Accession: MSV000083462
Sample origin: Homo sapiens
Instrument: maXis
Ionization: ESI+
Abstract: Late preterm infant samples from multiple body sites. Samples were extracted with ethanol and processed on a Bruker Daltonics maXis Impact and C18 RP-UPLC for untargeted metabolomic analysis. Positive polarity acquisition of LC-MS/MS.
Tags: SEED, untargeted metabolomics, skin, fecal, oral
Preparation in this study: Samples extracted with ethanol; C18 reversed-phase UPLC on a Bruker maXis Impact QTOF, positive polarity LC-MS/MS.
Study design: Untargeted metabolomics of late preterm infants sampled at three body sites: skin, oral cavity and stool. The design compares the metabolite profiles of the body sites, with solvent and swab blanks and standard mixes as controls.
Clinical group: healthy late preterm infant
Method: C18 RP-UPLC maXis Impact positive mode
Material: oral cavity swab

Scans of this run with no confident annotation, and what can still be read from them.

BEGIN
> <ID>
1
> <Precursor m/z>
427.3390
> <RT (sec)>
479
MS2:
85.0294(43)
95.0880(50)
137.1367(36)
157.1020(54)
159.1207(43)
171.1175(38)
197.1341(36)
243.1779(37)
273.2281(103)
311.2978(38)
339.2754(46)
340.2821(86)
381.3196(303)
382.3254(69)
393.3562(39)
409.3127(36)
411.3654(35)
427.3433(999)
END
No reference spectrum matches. No confident formula. Small ions: 85.0294 C4H5O2+.

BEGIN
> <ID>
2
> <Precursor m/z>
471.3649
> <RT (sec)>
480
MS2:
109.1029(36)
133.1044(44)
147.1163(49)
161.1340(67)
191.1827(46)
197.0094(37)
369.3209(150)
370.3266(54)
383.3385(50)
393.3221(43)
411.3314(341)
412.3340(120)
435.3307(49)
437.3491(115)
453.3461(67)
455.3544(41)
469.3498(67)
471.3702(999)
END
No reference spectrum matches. No confident formula. Small ions: 109.1029 C8H13+.

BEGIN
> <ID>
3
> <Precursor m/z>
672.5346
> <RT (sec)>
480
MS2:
85.1032(89) <C6H13+>
89.0613(617) <C4H9O2+>
113.1328(84) <C8H17+>
117.0930(114) <C6H13O2+>
133.0879(999) <C6H13O3+>
134.0912(106)
141.1650(81) <C10H21+>
177.1156(552)
184.0747(79)
197.2309(120)
221.1426(107)
265.1642(86) <C12H25O6+>
285.2843(110)
329.3077(96) <C20H41O3+>
655.5059(263) <C34H71O11+ loss of NH3>
656.5115(77)
669.4455(132)
672.5350(261) <precursor>
END
Tentative composition C34H74NO11+. This scan alone may not settle the call.

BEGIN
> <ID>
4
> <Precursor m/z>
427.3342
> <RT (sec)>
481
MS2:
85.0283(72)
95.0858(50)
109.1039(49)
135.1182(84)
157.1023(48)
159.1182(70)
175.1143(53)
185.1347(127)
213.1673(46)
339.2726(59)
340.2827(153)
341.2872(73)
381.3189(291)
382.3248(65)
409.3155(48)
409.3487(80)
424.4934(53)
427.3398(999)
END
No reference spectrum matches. No confident formula. Small ions: 135.1182 C10H15+.

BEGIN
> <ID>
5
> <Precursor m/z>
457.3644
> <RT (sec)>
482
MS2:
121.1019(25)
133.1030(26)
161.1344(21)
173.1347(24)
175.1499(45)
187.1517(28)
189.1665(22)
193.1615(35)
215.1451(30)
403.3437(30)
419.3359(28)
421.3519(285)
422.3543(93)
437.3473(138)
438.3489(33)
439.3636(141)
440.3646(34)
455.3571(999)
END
Tentative composition C30H47O3+. What was isolated is the M+2 isotope of that ion.

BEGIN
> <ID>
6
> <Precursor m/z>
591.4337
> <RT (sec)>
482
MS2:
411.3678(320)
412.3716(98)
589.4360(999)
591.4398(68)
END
Tentative composition C35H59O7+. This scan alone may not settle the call. Much of the strong signal is not assigned to this ion.

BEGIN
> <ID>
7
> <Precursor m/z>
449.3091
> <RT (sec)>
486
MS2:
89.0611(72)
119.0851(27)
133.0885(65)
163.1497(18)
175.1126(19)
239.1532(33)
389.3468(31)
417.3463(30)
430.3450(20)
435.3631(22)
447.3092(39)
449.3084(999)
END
Composition C28H42NaO3+; not identified further. This ion alone may not settle the call.

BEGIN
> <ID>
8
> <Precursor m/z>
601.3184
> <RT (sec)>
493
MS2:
177.0300(29)
179.0705(132)
241.0278(19)
259.0378(163)
315.1009(400)
316.1053(59)
443.1859(42)
445.1981(19)
471.1802(89) <C20H33NaO9P+>
472.1831(20)
499.2487(104)
500.2511(29)
501.2654(46)
527.2445(159) <C24H41NaO9P+ loss of C4H10O>
528.2476(38)
545.2548(158) <C24H43NaO10P+ loss of C4H8>
546.2582(44)
601.3186(999) <precursor>
END
Likely formula C28H51O10P ([M+Na]+, ion C28H51NaO10P+). This scan alone may not settle the call.

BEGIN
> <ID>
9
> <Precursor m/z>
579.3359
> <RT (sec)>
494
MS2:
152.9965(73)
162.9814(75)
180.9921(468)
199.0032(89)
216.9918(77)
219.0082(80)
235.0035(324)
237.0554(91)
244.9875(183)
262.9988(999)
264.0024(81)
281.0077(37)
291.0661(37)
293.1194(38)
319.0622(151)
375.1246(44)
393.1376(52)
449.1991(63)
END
Tentative composition C28H52O10P+. This scan alone may not settle the call.

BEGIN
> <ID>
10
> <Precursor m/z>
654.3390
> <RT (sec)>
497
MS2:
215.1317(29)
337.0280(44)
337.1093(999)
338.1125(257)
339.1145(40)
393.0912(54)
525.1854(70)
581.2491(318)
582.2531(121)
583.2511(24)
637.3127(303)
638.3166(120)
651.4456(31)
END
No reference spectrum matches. Formula candidates: C35H48N3O9+, score 0.13; C47H44NO2+, score 0.10. Losses from the precursor: NH3 to 637.3127.

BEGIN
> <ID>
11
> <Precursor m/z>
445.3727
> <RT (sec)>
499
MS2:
95.0871(161) <C7H11+>
107.0863(218) <C8H11+>
109.1031(213) <C8H13+>
135.1194(252)
145.1028(144) <C11H13+>
147.1182(199) <C11H15+>
159.1181(151) <C12H15+>
173.0973(268) <C12H13O+>
175.1133(284) <C12H15O+>
191.1100(602)
269.1930(227)
287.2046(513) <C19H27O2+>
288.2070(165)
315.2348(144) <C21H31O2+>
409.3499(489) <C29H45O+ loss of 2 H2O>
427.3616(999) <C29H47O2+ loss of H2O>
428.3654(261)
443.3382(891)
END
Likely formula C29H48O3 ([M+H]+, ion C29H49O3+). Class: Steroids and steroid derivatives. This scan alone may not settle the call.

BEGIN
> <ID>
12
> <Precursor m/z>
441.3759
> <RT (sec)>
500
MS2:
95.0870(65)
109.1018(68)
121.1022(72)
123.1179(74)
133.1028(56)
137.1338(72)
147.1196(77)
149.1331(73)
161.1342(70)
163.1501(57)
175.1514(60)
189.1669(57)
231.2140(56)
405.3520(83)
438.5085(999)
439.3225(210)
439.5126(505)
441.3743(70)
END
Likely formula C30H48O2 ([M+H]+, ion C30H49O2+). Much of the strong signal is not assigned to this ion.

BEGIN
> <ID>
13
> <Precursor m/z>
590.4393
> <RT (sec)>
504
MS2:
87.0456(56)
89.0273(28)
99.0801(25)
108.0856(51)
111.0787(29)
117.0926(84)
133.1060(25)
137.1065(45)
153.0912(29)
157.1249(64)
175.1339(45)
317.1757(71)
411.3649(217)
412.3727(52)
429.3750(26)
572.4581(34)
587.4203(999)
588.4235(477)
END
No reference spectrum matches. No confident formula. Small ions: 157.1249 C9H17O2+, 87.0456 C4H7O2+.

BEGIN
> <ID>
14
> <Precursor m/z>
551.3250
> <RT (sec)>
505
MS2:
89.0614(16)
133.0906(42)
215.1325(12)
338.1147(15)
421.1859(29) <C26H26FO4+>
449.2557(77)
450.2590(26)
451.2719(91)
477.2517(111) <C29H34FN2O3+ loss of C4H10O>
478.2530(45)
493.2516(17) <C29H34FN2O4+ loss of C4H10>
495.2645(52) <C29H36FN2O4+ loss of C4H8>
496.2630(17)
548.3914(12)
548.9160(13)
549.3130(64)
549.3802(81)
551.3245(999) <precursor>
END
Tentative composition C33H44FN2O4+. This scan alone may not settle the call.
Structure candidates for C33H43FN2O4 [M+H]+, most likely first: Cc1nc2c(cc(C3CCC(C)(C)CC3)n2C)c(-c2cc(F)c3c(c2C)CCCO3)c1C(OC(C)(C)C)C(=O)O: 0.27 | not listed: 0.73

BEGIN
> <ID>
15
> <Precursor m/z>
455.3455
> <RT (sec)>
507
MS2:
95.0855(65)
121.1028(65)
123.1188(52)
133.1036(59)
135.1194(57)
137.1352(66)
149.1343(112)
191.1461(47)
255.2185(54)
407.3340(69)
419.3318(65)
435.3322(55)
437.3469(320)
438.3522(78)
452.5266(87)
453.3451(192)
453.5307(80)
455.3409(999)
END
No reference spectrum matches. No confident formula. Small ions: 149.1343 C11H17+, 135.1194 C10H15+, 123.1188 C9H15+, 121.1028 C9H13+.

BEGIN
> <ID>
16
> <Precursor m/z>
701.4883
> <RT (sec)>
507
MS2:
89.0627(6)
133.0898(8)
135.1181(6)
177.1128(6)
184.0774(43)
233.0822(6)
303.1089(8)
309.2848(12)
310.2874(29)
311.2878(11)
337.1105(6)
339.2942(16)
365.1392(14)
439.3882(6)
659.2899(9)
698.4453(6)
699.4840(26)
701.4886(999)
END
Tentative composition C36H70NaO11+. This scan alone may not settle the call.

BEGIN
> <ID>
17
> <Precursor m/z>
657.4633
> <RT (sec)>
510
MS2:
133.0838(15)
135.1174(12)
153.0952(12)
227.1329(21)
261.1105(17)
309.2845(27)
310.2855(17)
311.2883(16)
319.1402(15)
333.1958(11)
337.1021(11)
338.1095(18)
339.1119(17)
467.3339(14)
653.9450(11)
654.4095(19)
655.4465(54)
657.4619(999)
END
Tentative composition C34H66NaO10+. This scan alone may not settle the call.

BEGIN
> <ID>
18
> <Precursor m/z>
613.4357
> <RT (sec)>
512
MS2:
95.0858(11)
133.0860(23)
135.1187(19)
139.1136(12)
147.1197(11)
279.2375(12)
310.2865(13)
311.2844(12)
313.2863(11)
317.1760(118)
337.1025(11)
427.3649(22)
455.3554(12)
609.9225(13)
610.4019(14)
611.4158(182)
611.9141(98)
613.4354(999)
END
Tentative composition C32H62NaO9+. This ion alone may not settle the call.

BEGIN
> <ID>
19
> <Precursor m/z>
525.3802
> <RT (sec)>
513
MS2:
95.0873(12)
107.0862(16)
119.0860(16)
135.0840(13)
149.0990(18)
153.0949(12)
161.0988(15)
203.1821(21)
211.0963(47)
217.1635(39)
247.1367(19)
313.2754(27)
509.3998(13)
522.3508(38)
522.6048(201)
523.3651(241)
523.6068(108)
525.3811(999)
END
Composition C28H54NaO7+; not identified further. This scan alone may not settle the call.

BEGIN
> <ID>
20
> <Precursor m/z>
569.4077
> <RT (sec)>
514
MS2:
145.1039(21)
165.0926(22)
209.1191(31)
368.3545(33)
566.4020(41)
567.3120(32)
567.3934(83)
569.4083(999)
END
Composition C30H58NaO8+; not identified further. This ion alone may not settle the call.

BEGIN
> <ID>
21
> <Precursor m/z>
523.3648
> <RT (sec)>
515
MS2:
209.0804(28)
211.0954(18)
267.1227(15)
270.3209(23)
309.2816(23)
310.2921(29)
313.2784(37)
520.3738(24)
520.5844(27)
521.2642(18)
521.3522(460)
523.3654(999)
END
Tentative composition C28H52NaO7+.

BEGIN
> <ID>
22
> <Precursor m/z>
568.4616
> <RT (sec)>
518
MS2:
81.0714(34)
102.0928(78) <C5H12NO+>
123.1177(187) <C9H15+>
124.1215(27)
311.2990(252) <C20H39O2+>
312.2987(27)
328.3232(35)
368.3562(999) <C23H46NO2+>
369.3595(257)
370.3633(37)
394.3752(65)
395.3784(24)
565.4015(27)
566.4135(24)
568.4630(391) <precursor>
END
Likely formula C33H61NO6 ([M+H]+, ion C33H62NO6+).
Structure candidates for C33H61NO6 [M+H]+, most likely first: CCCCCCCCCCCCCCCCCC(=O)OCCN1C(C)(C)CC(OC(=O)CCC(=O)O)CC1(C)C (in silico): 0.22 | not listed: 0.78

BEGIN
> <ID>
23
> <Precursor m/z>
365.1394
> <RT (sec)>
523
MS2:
81.0702(215) <C6H9+>
95.0865(208) <C7H11+>
105.0714(192) <C8H9+>
109.1016(155) <C8H13+>
117.0696(98) <C9H9+>
119.0872(110) <C9H11+>
123.1184(103)
131.0861(184) <C10H11+>
133.1027(358) <C10H13+>
135.1187(92) <C10H15+>
145.1026(709) <C11H13+>
147.1191(362) <C11H15+>
157.1027(196) <C12H13+>
159.1187(572) <C12H15+>
173.1333(181)
199.1492(165)
213.1656(89)
365.1404(999) <precursor>
END
Tentative composition C22H21O5+.

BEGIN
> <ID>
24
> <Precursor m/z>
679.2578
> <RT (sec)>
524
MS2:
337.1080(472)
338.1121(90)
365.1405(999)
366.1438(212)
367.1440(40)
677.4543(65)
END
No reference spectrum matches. Formula candidates: C40H39O10+, score 0.31.

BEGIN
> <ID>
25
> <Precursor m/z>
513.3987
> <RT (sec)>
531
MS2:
109.1023(113) <C8H13+>
133.1026(105) <C10H13+>
135.1179(146) <C10H15+>
138.0930(233)
147.1188(136) <C11H15+>
156.1033(200)
173.0798(174) <C8H13O4+>
189.1658(603) <C14H21+>
190.1696(112)
191.1815(490) <C14H23+>
201.1649(152) <C15H21+>
203.1818(999) <C15H23+>
204.1855(106)
249.1891(126) <C16H25O2+>
263.2042(177) <C17H27O2+>
510.5911(112)
511.3997(410)
513.4011(179) <precursor>
END
Tentative composition C33H53O4+.
